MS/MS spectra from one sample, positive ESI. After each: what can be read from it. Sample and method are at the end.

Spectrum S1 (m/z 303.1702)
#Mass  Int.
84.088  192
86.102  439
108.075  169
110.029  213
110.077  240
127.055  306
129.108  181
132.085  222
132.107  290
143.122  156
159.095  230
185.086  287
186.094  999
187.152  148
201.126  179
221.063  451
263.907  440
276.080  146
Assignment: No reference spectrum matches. No confident formula. By mass alone: 127.055 C10H7+. Observed at 1.3 min.

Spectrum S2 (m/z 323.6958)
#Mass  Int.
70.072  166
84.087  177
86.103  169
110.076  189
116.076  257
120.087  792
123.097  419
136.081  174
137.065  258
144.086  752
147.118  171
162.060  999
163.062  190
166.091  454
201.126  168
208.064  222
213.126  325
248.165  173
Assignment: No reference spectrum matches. No confident formula. Observed at 2.6 min.

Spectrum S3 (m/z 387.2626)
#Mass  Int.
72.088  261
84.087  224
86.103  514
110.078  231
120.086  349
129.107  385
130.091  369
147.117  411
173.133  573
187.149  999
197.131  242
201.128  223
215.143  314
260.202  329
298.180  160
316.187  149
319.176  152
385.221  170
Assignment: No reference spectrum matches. No confident formula. Observed at 3.5 min.

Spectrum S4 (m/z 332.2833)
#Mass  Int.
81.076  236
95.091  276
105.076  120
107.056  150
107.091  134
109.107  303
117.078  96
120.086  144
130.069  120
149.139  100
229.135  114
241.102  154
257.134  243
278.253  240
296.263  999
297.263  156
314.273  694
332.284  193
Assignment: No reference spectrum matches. No confident formula. Neutral losses: H2O to 314.273, 2 H2O to 296.263, 3 H2O to 278.253. Observed at 4.1 min.

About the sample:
Source: Mus musculus
Mass spectrometer: impact
Study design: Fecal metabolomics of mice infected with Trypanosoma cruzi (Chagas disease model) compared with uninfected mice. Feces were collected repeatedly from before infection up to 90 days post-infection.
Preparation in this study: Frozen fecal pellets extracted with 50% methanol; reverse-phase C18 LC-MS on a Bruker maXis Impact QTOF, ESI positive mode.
Latitude and longitude as deposited: 32.84 N, 117.26 W
Material: feces
Infection phase: post
Extract: 50% methanol
Treatment: uninfected control
Health: healthy
Method: LC-MS C18 positive ESI, maXis Impact
Time: day 28 post-infection
Tags: Chagas, fecal, Trypanosoma cruzi
Repository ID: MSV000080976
